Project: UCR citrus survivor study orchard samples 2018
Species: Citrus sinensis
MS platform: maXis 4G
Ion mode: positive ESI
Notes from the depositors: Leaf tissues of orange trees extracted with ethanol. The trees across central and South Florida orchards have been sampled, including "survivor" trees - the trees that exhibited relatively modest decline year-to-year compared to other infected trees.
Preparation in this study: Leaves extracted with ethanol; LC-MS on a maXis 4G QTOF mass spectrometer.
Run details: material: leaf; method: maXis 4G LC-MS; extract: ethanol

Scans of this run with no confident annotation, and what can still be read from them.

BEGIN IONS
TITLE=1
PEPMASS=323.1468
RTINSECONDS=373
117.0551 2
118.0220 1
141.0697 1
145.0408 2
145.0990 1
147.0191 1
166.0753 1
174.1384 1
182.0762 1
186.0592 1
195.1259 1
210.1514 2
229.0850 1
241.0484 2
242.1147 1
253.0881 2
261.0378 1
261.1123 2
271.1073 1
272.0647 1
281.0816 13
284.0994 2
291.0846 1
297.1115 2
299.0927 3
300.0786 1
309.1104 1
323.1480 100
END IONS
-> By mass alone: 141.0697 C11H9+, 117.0551 C5H9O3+. Formula: undetermined. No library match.

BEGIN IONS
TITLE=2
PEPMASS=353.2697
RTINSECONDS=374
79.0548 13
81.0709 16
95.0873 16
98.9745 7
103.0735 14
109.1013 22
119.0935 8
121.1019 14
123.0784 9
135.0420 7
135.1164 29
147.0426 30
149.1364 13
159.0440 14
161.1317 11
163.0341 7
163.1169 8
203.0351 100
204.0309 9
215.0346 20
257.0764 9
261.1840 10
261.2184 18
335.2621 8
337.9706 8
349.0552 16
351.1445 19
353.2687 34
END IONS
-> Ion formula C21H37O4+; adduct and structure open. A better scan would help confirm this. Some main peaks are unassigned, so the spectrum may be mixed.

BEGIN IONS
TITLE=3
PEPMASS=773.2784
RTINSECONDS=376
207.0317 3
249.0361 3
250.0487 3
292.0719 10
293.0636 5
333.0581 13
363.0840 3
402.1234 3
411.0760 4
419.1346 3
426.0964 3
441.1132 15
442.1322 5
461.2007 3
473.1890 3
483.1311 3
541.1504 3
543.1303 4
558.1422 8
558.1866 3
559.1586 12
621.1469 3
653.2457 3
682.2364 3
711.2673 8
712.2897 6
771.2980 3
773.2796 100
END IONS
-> Ion formula probably C40H46NaO14+. (p = 0.55)

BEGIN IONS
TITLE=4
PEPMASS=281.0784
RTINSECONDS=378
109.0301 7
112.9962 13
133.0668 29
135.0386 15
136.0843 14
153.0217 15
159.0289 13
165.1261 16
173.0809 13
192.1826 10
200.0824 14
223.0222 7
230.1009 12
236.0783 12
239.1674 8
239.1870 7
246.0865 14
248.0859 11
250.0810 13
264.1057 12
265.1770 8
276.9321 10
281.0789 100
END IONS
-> Ion formula probably C15H14NaO4+. A better scan would help confirm this.

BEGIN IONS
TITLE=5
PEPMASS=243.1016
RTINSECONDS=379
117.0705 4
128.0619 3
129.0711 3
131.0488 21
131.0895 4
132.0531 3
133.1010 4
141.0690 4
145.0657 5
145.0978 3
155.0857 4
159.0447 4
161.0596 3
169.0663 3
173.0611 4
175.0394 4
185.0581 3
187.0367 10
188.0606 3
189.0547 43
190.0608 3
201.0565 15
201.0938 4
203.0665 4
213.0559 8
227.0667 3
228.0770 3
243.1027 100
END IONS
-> Losses from the precursor: C5H8 to 175.0394. Ion formula C15H15O3+; adduct and structure open. A better scan would help confirm this. (p = 0.97).
Structure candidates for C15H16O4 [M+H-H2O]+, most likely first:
19% Auraptenol, C=C(C)C(O)Cc1c(OC)ccc2ccc(=O)oc12
81% not listed

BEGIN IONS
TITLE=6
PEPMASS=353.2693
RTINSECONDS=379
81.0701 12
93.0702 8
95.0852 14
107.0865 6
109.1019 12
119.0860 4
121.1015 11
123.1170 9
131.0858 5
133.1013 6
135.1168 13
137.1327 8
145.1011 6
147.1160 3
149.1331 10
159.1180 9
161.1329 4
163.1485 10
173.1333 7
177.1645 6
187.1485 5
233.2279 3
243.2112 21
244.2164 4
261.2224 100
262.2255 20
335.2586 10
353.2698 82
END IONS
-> Losses from the precursor: H2O to 335.2586. Peaks explained: 243.2112 C18H27+, 135.1168 C10H15+, 95.0852 C7H11+, 81.0701 C6H9+. Ion formula C21H37O4+; adduct and structure open.

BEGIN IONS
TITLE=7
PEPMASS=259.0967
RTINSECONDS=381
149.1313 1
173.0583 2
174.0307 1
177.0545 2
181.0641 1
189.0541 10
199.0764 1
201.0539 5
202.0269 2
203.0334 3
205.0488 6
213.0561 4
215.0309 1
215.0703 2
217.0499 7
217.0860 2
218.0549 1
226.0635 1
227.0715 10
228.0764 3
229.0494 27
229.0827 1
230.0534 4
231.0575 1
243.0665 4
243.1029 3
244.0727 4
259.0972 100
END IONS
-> Losses from the precursor: CH4O to 227.0715, C3H6 to 217.0499. Assigned ions: 229.0494 C13H9O4+, 217.0499 C12H9O4+, 205.0488 C11H9O4+, 203.0334 C11H7O4+, 201.0539 C12H9O3+, 189.0541 C11H9O3+. C15H15O4+; most likely C15H14O4 as [M+H]+. No structure assigned. Class: Coumarins and derivatives. (p = 0.90).
Structure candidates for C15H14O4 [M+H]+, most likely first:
24% Xanthoxyletin, COc1c2c(cc3oc(=O)ccc13)OC(C)(C)C=C2
7% 5-Methoxyseselin, COc1cc2c(c3oc(=O)ccc13)C=CC(C)(C)O2
69% not listed

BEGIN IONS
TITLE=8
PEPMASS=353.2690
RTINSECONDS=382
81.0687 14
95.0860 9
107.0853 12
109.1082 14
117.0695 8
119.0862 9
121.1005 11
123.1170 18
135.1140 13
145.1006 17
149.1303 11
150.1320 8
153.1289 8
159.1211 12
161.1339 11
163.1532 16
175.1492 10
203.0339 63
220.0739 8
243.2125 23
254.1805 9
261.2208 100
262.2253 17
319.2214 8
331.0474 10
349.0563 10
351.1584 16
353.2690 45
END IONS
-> Ion formula C21H37O4+; adduct and structure open.

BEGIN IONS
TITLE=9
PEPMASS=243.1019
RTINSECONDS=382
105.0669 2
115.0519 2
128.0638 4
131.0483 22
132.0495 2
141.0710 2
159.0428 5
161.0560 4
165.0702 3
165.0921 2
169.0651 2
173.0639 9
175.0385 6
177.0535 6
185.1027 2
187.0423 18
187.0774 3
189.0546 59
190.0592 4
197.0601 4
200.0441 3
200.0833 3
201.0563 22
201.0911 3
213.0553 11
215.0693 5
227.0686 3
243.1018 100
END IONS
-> Losses from the precursor: C5H8 to 175.0385. Ion formula C15H15O3+; adduct and structure open. A better scan would help confirm this. (p = 0.97).
Structure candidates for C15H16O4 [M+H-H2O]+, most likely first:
19% Auraptenol, C=C(C)C(O)Cc1c(OC)ccc2ccc(=O)oc12
81% not listed

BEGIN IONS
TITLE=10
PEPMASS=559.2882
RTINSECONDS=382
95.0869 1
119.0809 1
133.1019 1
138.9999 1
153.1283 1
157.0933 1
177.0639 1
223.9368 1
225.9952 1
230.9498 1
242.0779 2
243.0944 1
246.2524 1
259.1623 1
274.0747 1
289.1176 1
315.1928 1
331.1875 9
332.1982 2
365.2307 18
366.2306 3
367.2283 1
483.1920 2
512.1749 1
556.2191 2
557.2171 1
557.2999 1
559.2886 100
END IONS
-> Ion formula probably C29H44NaO9+. A better scan would help confirm this. (p = 0.72)

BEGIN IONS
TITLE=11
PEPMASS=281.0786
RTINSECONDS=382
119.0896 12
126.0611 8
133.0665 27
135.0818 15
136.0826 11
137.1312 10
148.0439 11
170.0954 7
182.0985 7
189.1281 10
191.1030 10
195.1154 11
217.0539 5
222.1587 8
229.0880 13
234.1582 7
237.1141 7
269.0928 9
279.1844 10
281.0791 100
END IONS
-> Ion formula probably C15H14NaO4+. A better scan would help confirm this.

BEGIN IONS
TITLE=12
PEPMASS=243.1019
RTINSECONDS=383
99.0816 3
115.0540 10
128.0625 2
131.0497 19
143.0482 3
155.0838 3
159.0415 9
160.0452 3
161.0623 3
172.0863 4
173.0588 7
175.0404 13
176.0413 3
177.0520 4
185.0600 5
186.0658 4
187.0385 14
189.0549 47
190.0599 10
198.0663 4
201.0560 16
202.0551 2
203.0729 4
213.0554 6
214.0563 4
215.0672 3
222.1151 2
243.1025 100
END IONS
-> Losses from the precursor: C4H8 to 187.0385, C5H8 to 175.0404. Ion formula C15H15O3+; adduct and structure open. A better scan would help confirm this. (p = 0.97).
Structure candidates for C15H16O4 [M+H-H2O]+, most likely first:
19% Auraptenol, C=C(C)C(O)Cc1c(OC)ccc2ccc(=O)oc12
81% not listed

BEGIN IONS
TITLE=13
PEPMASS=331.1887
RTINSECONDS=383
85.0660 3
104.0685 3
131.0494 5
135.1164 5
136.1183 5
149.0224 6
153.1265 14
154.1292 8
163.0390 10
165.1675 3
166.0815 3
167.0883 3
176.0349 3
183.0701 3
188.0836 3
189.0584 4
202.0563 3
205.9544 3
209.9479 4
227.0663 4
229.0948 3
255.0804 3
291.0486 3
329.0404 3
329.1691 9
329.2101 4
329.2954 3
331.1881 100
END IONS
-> Ion formula probably C18H28NaO4+. A better scan would help confirm this.

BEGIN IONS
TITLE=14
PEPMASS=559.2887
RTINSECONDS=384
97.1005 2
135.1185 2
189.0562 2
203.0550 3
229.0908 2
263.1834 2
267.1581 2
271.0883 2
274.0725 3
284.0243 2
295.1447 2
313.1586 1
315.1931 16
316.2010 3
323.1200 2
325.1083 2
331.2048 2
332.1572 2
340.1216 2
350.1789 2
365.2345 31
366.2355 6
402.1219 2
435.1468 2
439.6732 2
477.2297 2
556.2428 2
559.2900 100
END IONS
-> Ion formula probably C29H44NaO9+. A better scan would help confirm this.

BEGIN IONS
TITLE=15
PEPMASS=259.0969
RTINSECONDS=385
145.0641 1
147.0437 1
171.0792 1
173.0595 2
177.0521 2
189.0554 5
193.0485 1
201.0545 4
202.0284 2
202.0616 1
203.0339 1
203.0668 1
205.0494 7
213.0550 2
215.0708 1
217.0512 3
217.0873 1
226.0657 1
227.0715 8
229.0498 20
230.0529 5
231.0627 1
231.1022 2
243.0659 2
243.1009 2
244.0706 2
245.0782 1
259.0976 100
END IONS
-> Losses from the precursor: CH4O to 227.0715. Main product ions: 229.0498 C13H9O4+, 205.0494 C11H9O4+, 189.0554 C11H9O3+. C15H15O4+; most likely C15H14O4 as [M+H]+. No structure assigned. (p = 0.90).
Structure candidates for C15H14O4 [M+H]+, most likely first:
24% Xanthoxyletin, COc1c2c(cc3oc(=O)ccc13)OC(C)(C)C=C2
7% 5-Methoxyseselin, COc1cc2c(c3oc(=O)ccc13)C=CC(C)(C)O2
69% not listed

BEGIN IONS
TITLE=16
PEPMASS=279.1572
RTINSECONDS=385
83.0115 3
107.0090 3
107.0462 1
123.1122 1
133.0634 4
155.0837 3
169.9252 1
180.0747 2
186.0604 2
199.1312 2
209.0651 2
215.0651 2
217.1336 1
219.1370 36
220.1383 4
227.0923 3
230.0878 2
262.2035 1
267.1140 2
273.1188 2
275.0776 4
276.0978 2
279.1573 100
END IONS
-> Losses from the precursor: C2H4O2 to 219.1370. C14H24NaO4+; most likely C14H24O4 as [M+Na]+. No structure assigned. A better scan would help confirm this. (p = 0.71)

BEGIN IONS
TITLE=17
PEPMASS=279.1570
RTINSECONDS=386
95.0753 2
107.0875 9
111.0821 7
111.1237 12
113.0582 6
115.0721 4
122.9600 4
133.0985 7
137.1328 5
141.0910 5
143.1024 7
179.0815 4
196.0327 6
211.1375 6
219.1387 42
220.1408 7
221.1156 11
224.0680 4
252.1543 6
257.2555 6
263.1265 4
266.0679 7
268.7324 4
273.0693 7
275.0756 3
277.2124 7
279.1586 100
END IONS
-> Losses from the precursor: C6H10O4 to 133.0985. By mass alone: 141.0910 C8H13O2+, 137.1328 C10H17+. Formula: undetermined. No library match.

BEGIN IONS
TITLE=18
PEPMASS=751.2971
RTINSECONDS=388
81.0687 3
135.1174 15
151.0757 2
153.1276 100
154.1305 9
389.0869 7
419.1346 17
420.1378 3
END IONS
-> By mass alone: 153.1276 C10H17O+, 135.1174 C10H15+. Formula: undetermined. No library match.

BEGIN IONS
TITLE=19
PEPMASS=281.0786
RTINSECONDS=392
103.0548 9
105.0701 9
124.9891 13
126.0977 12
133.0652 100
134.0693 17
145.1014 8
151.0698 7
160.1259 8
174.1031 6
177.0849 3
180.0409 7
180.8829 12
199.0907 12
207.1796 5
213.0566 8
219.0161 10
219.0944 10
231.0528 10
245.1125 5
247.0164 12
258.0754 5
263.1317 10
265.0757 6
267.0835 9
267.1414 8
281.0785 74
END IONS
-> Fragment formulas: 145.1014 C11H13+, 133.0652 C9H9O+, 105.0701 C8H9+, 103.0548 C8H7+. Ion formula probably C15H14NaO4+.
